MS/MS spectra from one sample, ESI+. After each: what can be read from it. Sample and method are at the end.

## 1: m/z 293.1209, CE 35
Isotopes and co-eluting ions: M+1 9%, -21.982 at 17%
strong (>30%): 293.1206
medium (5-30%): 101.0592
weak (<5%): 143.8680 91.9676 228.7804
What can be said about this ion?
Ion formula probably C11H18N4NaO4+. This scan alone may not settle the call. Observed at 4.7 min.

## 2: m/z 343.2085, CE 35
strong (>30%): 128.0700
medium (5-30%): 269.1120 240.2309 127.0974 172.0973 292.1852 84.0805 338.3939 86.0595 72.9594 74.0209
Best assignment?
No confident formula. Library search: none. Observed at 4.7 min.

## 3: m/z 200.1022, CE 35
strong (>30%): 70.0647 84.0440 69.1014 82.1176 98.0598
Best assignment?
Likely formula C8H13N3O3 ([M+H]+, ion C8H14N3O3+). Observed at 4.7 min.
Possible structures for C8H13N3O3 [M+H]+ (probability): ethyl 2-amino-6-diazo-5-oxohexanoate, CCOC(=O)C(N)CCC(=O)C=[N+]=[N-] 0.14; none of these 0.86

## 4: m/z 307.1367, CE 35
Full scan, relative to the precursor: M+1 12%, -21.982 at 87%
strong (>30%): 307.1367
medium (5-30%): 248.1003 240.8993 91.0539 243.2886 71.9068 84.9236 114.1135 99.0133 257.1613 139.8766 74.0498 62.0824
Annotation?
Ion formula C12H20N4NaO4+; adduct and structure open. This ion alone may not settle the call. Observed at 4.7 min.

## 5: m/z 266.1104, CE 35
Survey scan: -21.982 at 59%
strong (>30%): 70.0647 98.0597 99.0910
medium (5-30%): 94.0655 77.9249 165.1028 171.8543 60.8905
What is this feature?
Likely formula C10H17N3O4 ([M+Na]+, ion C10H17N3NaO4+). Likely class: Carboxylic acids and derivatives. This ion alone may not settle the call. Observed at 4.7 min.

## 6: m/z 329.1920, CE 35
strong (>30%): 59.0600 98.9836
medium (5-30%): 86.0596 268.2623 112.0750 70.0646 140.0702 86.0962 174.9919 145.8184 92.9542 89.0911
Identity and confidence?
No confident formula. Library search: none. The spectrum may be mixed. Observed at 4.7 min.

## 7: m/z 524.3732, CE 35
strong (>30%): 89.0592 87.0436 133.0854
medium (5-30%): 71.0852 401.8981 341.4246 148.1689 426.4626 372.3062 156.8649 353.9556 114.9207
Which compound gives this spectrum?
No confident formula. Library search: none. The spectrum may be mixed. Observed at 4.7 min.

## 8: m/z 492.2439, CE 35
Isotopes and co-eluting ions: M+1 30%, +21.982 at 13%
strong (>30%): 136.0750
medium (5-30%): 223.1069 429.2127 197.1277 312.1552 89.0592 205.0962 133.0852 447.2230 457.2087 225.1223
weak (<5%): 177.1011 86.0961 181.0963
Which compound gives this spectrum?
Likely formula C23H33N5O7 ([M+H]+, ion C23H34N5O7+). Likely class: Polypeptides. Observed at 4.7 min.
Possible structures for C23H33N5O7 [M+H]+ (probability): CC(C)CC(NC(=O)C1CCC(=O)N1)C(=O)NC(CO)C(=O)NC(Cc1ccc(O)cc1)C(N)=O (in silico) 0.14; none of these 0.86

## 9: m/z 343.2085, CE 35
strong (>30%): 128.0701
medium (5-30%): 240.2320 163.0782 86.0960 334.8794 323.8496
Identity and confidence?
No confident formula. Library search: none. Observed at 4.7 min.

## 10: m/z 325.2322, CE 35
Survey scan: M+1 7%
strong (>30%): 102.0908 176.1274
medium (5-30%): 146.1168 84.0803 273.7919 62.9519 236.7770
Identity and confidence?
Ranked ion formulas (unconfirmed): C14H33N2O6+, score 0.28. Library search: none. Observed at 4.8 min.

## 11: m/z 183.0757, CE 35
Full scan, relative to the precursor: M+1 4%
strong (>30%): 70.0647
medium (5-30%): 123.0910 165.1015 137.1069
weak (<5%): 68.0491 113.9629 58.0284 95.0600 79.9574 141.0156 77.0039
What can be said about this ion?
Likely formula C8H10N2O3 ([M+H]+, ion C8H11N2O3+). Observed at 4.8 min.
Possible structures for C8H10N2O3 [M+H]+ (probability): 2-[(2S)-pyrrolidin-2-yl]-1,3-oxazole-4-carboxylic acid, O=C(O)c1coc(C2CCCN2)n1 0.25; none of these 0.75

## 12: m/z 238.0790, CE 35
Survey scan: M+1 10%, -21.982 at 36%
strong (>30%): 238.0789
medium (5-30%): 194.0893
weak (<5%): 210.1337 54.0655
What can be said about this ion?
Neutral losses: CO2 to 194.0893. Ion formula probably C8H13N3NaO4+. This scan alone may not settle the call. Observed at 4.8 min.

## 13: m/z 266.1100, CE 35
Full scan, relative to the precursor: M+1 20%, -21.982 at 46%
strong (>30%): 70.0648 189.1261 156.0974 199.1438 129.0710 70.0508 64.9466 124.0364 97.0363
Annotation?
Ion formula C10H17N3NaO4+; adduct and structure open. This ion alone may not settle the call. Observed at 4.8 min.

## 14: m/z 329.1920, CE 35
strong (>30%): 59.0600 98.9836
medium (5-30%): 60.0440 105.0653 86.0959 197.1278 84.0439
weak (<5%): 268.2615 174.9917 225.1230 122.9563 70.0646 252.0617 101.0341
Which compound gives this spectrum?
No confident formula. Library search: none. The spectrum may be mixed. Observed at 4.8 min.

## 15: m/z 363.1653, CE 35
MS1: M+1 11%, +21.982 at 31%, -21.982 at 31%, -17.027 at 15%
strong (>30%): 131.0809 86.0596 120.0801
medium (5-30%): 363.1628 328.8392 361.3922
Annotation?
Likely formula C17H22N4O5 ([M+H]+, ion C17H23N4O5+). Observed at 4.8 min.
Possible structures for C17H22N4O5 [M+H]+ (probability): NC(=O)C1CC(O)CN1C(=O)C(Cc1ccccc1)NC(=O)CNC=O (in silico) 0.14; none of these 0.86

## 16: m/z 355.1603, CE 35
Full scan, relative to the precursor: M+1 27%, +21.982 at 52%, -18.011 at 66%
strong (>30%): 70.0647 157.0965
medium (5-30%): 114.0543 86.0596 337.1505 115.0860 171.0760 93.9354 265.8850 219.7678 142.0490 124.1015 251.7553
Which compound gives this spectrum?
Ion formula probably C15H23N4O6+. Observed at 4.8 min.

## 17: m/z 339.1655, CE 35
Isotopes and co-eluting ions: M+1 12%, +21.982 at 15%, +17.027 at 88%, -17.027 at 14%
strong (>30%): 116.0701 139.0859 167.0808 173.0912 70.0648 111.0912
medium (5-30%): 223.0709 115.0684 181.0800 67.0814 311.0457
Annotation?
Likely formula C15H22N4O5 ([M+H]+, ion C15H23N4O5+). Observed at 4.8 min.

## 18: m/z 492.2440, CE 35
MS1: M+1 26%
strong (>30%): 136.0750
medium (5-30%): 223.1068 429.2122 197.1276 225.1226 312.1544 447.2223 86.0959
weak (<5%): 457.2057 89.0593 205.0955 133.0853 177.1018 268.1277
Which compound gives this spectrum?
Likely formula C23H33N5O7 ([M+H]+, ion C23H34N5O7+). Likely class: Polypeptides. Observed at 4.8 min.
Possible structures for C23H33N5O7 [M+H]+ (probability): CC(C)CC(NC(=O)C1CCC(=O)N1)C(=O)NC(CO)C(=O)NC(Cc1ccc(O)cc1)C(N)=O (in silico) 0.14; none of these 0.86

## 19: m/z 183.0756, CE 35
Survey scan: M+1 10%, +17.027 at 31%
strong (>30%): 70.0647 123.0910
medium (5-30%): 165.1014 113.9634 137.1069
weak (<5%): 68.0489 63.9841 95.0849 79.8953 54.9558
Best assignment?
Likely formula C8H10N2O3 ([M+H]+, ion C8H11N2O3+). Observed at 4.8 min.
Possible structures for C8H10N2O3 [M+H]+ (probability): 2-[(2S)-pyrrolidin-2-yl]-1,3-oxazole-4-carboxylic acid, O=C(O)c1coc(C2CCCN2)n1 0.25; none of these 0.75

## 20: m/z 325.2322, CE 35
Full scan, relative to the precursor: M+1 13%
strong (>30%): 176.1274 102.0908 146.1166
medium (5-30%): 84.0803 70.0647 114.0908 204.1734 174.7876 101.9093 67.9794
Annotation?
Ranked ion formulas (unconfirmed): C14H33N2O6+, score 0.42. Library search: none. Observed at 4.8 min.

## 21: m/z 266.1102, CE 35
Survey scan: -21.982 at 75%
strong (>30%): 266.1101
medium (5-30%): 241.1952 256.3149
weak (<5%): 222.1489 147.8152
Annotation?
Ion formula C10H17N3NaO4+; adduct and structure open. This ion alone may not settle the call. Observed at 4.8 min.

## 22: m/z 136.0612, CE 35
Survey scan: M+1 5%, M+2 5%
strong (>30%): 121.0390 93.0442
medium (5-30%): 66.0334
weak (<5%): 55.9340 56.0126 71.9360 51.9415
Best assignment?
Ion formula C5H6N5+; adduct and structure open. Observed at 4.8 min.

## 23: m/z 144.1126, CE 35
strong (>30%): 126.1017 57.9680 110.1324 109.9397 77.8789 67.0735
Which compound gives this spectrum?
Neutral losses: H2O to 126.1017. Ion formula probably C6H14N3O+. Some main peaks are unassigned, so the spectrum may be mixed. The spectrum may be mixed. Observed at 4.8 min.

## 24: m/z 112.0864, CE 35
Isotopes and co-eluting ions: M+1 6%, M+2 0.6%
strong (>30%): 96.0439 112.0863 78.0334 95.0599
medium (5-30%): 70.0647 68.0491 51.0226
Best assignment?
Neutral losses: NH3 to 95.0599. Ion formula C5H10N3+; adduct and structure open. Possibly formed in the source. Observed at 4.8 min.

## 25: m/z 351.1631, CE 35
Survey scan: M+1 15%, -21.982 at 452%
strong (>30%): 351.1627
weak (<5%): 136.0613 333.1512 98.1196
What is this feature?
Neutral losses: H2O to 333.1512. Ion formula C14H24N4NaO5+; adduct and structure open. This ion alone may not settle the call. Observed at 4.8 min.

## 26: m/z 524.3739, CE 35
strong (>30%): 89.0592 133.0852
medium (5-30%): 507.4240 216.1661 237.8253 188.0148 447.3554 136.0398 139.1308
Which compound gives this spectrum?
No confident formula. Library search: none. The spectrum may be mixed. Observed at 4.8 min.

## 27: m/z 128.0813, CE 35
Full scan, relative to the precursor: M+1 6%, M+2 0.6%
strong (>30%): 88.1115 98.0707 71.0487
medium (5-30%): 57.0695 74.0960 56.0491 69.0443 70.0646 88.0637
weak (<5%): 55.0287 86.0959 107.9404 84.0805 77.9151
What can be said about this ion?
Neutral losses: CH2O to 98.0707. Ion formula probably C5H10N3O+. Observed at 4.8 min.

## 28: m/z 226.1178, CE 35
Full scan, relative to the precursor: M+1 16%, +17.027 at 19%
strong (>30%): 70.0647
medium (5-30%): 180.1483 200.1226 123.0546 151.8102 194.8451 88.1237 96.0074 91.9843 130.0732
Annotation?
Ion formula probably C10H16N3O3+. Observed at 4.8 min.

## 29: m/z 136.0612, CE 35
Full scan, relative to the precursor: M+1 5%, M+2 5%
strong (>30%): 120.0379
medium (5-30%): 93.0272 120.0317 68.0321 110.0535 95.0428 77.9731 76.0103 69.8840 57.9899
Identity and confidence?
Ion formula probably C5H6N5+. Some main peaks are unassigned, so the spectrum may be mixed. Observed at 4.9 min.

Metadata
Source: Homo sapiens
MS platform: Obitrap ID-X Tribrid
Clinical group: deceased body donor
Decomposition stage: Fresh
Material: tibial bone
Method: HILIC, positive ESI, metabolomics
Time: 2-10 days (fresh, pre-placement)
Title: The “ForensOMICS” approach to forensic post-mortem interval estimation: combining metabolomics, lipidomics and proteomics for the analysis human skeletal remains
